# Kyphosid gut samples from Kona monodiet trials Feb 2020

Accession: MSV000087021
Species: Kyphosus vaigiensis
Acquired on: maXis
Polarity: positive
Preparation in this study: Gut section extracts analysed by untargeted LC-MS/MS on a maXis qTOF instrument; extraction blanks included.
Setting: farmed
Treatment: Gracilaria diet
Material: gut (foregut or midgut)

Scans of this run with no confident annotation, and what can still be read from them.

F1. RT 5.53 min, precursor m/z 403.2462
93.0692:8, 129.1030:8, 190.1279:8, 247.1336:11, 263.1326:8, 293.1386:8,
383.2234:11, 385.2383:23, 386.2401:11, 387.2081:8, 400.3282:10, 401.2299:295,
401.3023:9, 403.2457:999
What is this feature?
Best ion formula, uncertain: C22H36NaO5+. A better scan would help confirm this.

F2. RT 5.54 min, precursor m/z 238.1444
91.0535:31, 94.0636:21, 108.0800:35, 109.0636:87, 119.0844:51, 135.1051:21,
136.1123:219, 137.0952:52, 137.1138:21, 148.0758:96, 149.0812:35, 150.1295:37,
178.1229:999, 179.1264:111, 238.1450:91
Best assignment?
C13H20NO3+; most likely C13H19NO3 as [M+H]+. No structure assigned. A better scan would help confirm this.
Fragment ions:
238.1450 = precursor
178.1229 = C11H16NO+ loss of C2H4O2
148.0758 = C9H10NO+ loss of C4H10O2
137.0952 = C9H13O+ loss of C4H7NO2
136.1123 = C9H14N+ loss of C4H6O3
119.0844 = C9H11+ loss of C4H9NO3
109.0636 = C7H9O+ loss of C6H11NO2

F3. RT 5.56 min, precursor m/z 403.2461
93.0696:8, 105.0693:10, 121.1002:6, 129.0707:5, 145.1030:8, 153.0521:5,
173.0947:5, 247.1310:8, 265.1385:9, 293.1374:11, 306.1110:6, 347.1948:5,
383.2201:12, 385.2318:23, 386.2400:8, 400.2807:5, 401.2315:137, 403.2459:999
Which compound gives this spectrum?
Best ion formula, uncertain: C22H36NaO5+. A better scan would help confirm this.

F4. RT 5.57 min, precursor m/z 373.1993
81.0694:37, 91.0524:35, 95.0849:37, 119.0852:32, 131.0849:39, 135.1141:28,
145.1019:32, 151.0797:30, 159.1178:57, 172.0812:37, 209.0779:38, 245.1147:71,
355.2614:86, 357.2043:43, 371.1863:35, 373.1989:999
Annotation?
The ion is C20H30NaO5+.

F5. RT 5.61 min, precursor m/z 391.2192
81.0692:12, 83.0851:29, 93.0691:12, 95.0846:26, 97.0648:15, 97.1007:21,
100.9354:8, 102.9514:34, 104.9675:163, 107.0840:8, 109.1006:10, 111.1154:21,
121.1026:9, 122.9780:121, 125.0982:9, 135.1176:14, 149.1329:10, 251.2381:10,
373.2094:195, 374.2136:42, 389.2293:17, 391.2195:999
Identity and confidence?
Low-mass fragments fit 97.1007 C7H13+, 97.0648 C6H9O+, 95.0846 C7H11+, 93.0691 C7H9+, 83.0851 C6H11+, 81.0692 C6H9+.

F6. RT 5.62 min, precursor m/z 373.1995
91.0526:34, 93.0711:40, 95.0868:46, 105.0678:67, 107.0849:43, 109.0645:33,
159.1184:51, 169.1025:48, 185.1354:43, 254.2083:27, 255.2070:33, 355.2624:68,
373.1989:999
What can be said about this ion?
Best ion formula, uncertain: C20H30NaO5+.

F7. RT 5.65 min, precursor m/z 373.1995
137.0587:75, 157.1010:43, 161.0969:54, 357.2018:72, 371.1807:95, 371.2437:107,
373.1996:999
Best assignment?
Best ion formula, uncertain: C20H30NaO5+.

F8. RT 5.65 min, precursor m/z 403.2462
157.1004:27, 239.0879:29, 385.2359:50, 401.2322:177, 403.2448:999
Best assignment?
C22H36NaO5+; most likely C22H36O5 as [M+Na]+. No structure assigned.

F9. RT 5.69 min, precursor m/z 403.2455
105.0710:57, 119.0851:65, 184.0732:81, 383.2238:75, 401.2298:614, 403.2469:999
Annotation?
Best ion formula, uncertain: C22H36NaO5+. A better scan would help confirm this.

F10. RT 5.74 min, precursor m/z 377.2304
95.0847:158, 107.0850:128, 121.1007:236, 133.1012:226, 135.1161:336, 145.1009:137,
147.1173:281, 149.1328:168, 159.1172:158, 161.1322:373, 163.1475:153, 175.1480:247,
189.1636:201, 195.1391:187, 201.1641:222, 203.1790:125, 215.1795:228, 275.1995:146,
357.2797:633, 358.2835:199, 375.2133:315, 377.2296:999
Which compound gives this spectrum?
C20H34NaO5+; most likely C20H34O5 as [M+Na]+. No structure assigned. A better scan would help confirm this.
Candidates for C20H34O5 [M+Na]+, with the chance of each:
18% dinoprost, CCCCCC(O)C=CC1C(O)CC(O)C1CC=CCCCC(=O)O
5% 13,14-dihydro-15-keto-PGF2alpha (LMFA03010027), CCCCCC(=O)CCC1C(O)CC(O)C1CC=CCCCC(=O)O
77% not listed
Fragment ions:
377.2296 = precursor
275.1995 = C18H27O2+ loss of C2H7NaO3
215.1795 = C16H23+ loss of C4H11NaO5
203.1790 = C15H23+ loss of C5H11NaO5
201.1641 = C15H21+ loss of C5H13NaO5
189.1636 = C14H21+ loss of C6H13NaO5
175.1480 = C13H19+
163.1475 = C12H19+
161.1322 = C12H17+
159.1172 = C12H15+
149.1328 = C11H17+
147.1173 = C11H15+
145.1009 = C11H13+
135.1161 = C10H15+
133.1012 = C10H13+
121.1007 = C9H13+
107.0850 = C8H11+
95.0847 = C7H11+

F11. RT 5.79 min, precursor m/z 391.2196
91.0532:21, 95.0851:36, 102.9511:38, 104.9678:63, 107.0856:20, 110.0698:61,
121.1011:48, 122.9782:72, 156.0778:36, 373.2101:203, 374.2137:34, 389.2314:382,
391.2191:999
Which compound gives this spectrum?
Low-mass fragments fit 121.1011 C9H13+, 107.0856 C8H11+, 95.0851 C7H11+.

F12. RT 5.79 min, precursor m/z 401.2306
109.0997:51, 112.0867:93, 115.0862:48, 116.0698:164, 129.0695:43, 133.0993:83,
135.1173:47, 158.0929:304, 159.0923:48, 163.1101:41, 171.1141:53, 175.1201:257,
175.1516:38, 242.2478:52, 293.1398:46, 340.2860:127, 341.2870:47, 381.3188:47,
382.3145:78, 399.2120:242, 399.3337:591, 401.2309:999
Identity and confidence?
The ion is C22H34NaO5+. A better scan would help confirm this.

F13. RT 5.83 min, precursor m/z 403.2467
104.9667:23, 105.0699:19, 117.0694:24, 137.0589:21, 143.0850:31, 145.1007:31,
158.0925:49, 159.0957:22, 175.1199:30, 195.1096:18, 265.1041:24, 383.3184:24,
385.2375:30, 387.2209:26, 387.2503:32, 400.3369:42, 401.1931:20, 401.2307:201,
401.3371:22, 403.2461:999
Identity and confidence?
The ion is C22H36NaO5+.

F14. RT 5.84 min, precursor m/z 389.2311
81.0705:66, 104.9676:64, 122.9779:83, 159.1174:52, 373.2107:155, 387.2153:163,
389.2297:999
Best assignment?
Best ion formula, uncertain: C21H34NaO5+. This ion alone may not settle the call.

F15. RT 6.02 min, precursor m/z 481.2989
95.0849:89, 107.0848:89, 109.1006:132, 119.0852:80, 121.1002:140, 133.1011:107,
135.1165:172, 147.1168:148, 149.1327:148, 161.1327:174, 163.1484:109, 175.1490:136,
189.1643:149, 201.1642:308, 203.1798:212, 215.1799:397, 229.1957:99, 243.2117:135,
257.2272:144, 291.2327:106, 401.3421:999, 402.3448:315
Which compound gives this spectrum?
C27H45O5S+; most likely C27H48O7S as [M+H-2H2O]+. No structure assigned. Class: Steroids and steroid derivatives.
Fragment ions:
401.3421 = C27H45O2+ loss of SO3
215.1799 = C16H23+
203.1798 = C15H23+
201.1642 = C15H21+
189.1643 = C14H21+
163.1484 = C12H19+
161.1327 = C12H17+
149.1327 = C11H17+
147.1168 = C11H15+
135.1165 = C10H15+
133.1011 = C10H13+
121.1002 = C9H13+
119.0852 = C9H11+
109.1006 = C8H13+
107.0848 = C8H11+
95.0849 = C7H11+

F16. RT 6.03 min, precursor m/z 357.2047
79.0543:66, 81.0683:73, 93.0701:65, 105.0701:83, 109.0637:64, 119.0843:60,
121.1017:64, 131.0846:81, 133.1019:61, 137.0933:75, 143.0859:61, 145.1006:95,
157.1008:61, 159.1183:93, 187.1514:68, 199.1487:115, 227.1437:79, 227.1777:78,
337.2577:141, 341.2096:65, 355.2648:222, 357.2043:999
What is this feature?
Best ion formula, uncertain: C20H30NaO4+.

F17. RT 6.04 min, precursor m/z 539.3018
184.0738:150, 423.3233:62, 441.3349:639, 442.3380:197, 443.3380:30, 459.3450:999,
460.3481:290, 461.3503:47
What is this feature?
C27H48NaO7S+; most likely C27H48O7S as [M+Na]+. No structure assigned. Class: Steroids and steroid derivatives. A better scan would help confirm this.
Fragment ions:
459.3450 = C27H48NaO4+ loss of SO3
441.3349 = C27H46NaO3+ loss of H2O4S

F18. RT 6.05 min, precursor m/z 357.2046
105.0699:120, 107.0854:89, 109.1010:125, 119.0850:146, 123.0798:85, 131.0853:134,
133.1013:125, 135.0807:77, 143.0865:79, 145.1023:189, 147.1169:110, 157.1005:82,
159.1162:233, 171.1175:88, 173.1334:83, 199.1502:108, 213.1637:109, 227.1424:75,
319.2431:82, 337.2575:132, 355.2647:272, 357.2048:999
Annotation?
C20H30NaO4+; most likely C20H30O4 as [M+Na]+. No structure assigned.
Fragment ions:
357.2048 = precursor
227.1424 = C16H19O+ loss of C4H11NaO3
213.1637 = C16H21+ loss of C4H9NaO4
159.1162 = C12H15+ loss of C8H15NaO4
157.1005 = C12H13+
147.1169 = C11H15+
135.0807 = C9H11O+
133.1013 = C10H13+
131.0853 = C10H11+
123.0798 = C8H11O+
119.0850 = C9H11+
109.1010 = C8H13+
107.0854 = C8H11+
105.0699 = C8H9+

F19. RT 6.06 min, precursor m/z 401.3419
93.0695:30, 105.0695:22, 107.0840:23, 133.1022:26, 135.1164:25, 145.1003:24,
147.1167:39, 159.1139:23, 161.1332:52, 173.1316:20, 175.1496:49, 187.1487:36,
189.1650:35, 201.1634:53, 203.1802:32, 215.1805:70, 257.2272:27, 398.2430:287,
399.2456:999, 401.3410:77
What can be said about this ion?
The ion is C27H45O2+. A better scan would help confirm this. Much of the strong signal is not assigned to this ion.

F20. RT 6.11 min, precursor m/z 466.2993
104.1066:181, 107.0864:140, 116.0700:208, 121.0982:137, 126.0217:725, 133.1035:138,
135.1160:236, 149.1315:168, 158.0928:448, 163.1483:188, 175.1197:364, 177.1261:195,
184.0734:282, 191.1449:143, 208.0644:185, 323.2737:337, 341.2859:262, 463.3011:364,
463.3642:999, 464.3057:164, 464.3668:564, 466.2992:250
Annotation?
Best ion formula, uncertain: C26H44NO4S+. Class: Steroids and steroid derivatives.
Fragment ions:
466.2992 = precursor
341.2859 = C21H41OS+ loss of C5H3NO3
323.2737 = C24H35+ loss of C2H9NO4S
184.0734 = C9H12O4+•
177.1261 = C12H17O+
163.1483 = C12H19+
149.1315 = C11H17+
135.1160 = C10H15+
133.1035 = C7H17S+
126.0217 = C2H8NO3S+
116.0700 = C5H10NO2+
104.1066 = C5H14NO+

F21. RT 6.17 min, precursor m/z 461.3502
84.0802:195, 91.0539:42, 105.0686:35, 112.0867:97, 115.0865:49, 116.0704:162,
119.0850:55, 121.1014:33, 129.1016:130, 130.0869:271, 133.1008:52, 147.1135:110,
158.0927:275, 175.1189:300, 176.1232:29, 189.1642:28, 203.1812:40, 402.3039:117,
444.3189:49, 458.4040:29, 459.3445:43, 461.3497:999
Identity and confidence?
Likely the lipid FA 20:4 amide of arginine (C26H44N4O3, [M+H]+).
Fragment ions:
444.3189 = C26H42N3O3+ loss of NH3
189.1642 = C14H21+
175.1189 = C6H15N4O2+
158.0927 = C6H12N3O2+
133.1008 = C10H13+
130.0869 = C6H12NO2+
129.1016 = C6H13N2O+
121.1014 = C9H13+
119.0850 = C9H11+
116.0704 = C5H10NO2+
115.0865 = C5H11N2O+
112.0867 = C5H10N3+
91.0539 = C7H7+
84.0802 = C5H10N+

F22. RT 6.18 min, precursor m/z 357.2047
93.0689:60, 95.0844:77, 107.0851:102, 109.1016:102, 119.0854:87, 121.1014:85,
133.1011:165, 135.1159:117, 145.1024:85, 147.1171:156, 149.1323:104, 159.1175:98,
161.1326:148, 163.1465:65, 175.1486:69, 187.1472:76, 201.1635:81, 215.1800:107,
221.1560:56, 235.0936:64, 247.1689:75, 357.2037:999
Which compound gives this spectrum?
C20H30NaO4+; most likely C20H30O4 as [M+Na]+. No structure assigned.
Fragment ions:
357.2037 = precursor
247.1689 = C16H23O2+ loss of C4H7NaO2
235.0936 = C11H16NaO4+ loss of C9H14
201.1635 = C15H21+ loss of C5H9NaO4
187.1472 = C14H19+ loss of C6H11NaO4
175.1486 = C13H19+ loss of C7H11NaO4
161.1326 = C12H17+ loss of C8H13NaO4
149.1323 = C11H17+
147.1171 = C11H15+
135.1159 = C10H15+
133.1011 = C10H13+
121.1014 = C9H13+
119.0854 = C9H11+
109.1016 = C8H13+
107.0851 = C8H11+
95.0844 = C7H11+
93.0689 = C7H9+
